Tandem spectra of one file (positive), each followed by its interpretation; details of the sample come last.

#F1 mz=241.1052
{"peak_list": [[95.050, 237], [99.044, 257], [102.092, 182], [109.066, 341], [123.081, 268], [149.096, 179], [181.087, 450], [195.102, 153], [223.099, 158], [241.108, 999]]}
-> Low-mass fragments fit 102.092 C5H12NO+, 99.044 C5H7O2+. RT = 1.7 min

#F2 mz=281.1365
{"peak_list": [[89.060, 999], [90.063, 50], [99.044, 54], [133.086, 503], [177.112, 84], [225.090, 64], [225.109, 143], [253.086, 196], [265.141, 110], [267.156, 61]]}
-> Low-mass fragments fit 133.086 C6H13O3+, 99.044 C5H7O2+, 89.060 C4H9O2+. Often a marker: 133.086 (polyethylene glycol unit), 89.060 (polyethylene glycol unit); isomers are possible. RT = 1.7 min

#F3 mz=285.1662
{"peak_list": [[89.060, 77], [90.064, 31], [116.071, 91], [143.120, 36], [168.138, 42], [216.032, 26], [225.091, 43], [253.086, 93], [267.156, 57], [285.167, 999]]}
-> Neutral losses: H2O to 267.156. Low-mass fragments fit 89.060 C4H9O2+. Often a marker: 89.060 (polyethylene glycol unit); isomers are possible. RT = 1.6 min

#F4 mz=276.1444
{"peak_list": [[88.040, 49, "C3H6NO2+ (C9H16O4 lost)"], [111.044, 53, "C6H7O2+ (C6H15NO4 lost)"], [116.034, 999, "C4H6NO3+ (C8H16O3 lost)"], [117.038, 52], [135.044, 64, "C8H7O2+ (C4H15NO4 lost)"], [142.078, 51], [162.040, 640, "C5H8NO5+ (C7H14O lost)"], [188.070, 104, "C11H10NO2+ (CH12O4 lost)"], [230.139, 61, "C11H20NO4+ (CH2O2 lost)"], [276.146, 74, "C12H22NO6+ (precursor)"]]}
-> Ion formula probably C12H22NO6+. RT = 1.6 min

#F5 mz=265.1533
{"peak_list": [[84.045, 114, "C4H6NO+ (C10H15NO2 lost)"], [102.093, 109], [120.081, 654, "C8H10N+ (C6H11NO3 lost)"], [130.050, 546, "C5H8NO3+ (C9H13N lost)"], [166.086, 999, "C9H12NO2+ (C5H9NO lost)"], [167.092, 112], [193.089, 126, "C14H11N+•"], [205.084, 405], [207.100, 130], [265.150, 247]]}
-> Ion formula probably C14H21N2O3+. A better scan would help confirm this. RT = 1.7 min

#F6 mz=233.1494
{"peak_list": [[83.086, 88, "C6H11+ (C4H10N2O4 lost)"], [85.040, 414, "C3H5N2O+ (C7H16O3 lost)"], [95.086, 111, "C7H11+ (C3H10N2O4 lost)"], [98.025, 123], [115.050, 175, "C4H7N2O2+ (C6H14O2 lost)"], [154.123, 326, "C9H16NO+ (CH5NO3 lost)"], [155.107, 98, "C9H15O2+ (CH6N2O2 lost)"], [157.086, 104, "C8H13O3+ (C2H8N2O lost)"], [172.133, 238, "C9H18NO2+ (CH3NO2 lost)"], [233.149, 999, "C10H21N2O4+ (precursor)"]]}
-> Likely formula C10H20N2O4 ([M+H]+, ion C10H21N2O4+). RT = 1.7 min

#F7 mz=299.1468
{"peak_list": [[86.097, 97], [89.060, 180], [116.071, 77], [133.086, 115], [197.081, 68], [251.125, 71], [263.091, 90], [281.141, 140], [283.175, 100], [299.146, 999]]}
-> Low-mass fragments fit 116.071 C5H10NO2+, 89.060 C4H9O2+, 86.097 C5H12N+. Often a marker: 89.060 (polyethylene glycol unit), 86.097 (leucine or isoleucine immonium); isomers are possible. RT = 1.7 min

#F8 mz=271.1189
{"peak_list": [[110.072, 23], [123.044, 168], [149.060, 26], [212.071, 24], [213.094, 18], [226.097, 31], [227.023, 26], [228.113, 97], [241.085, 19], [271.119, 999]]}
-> Tentative formulas, best first: C14H15N4O2+ (score 0.82, explains 60%). Top candidate: [M+H]+ of C14H14N4O2. Assuming C14H15N4O2+: fragments: 228.113 C13H14N3O+, 226.097 C13H12N3O+, 212.071 C13H10NO2+, 149.060 C9H9O2+, 123.044 C7H7O2+, 110.072 C5H8N3+. Neutral losses: HNCO to 228.113, CH3NO to 226.097. RT = 1.7 min

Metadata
Listed for the study as a whole: Homo sapiens, environmental samples
Acquired on: Orbitrap (Q-Exactive)
Preparation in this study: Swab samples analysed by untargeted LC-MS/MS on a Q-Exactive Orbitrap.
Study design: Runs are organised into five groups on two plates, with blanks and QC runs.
Material: swab
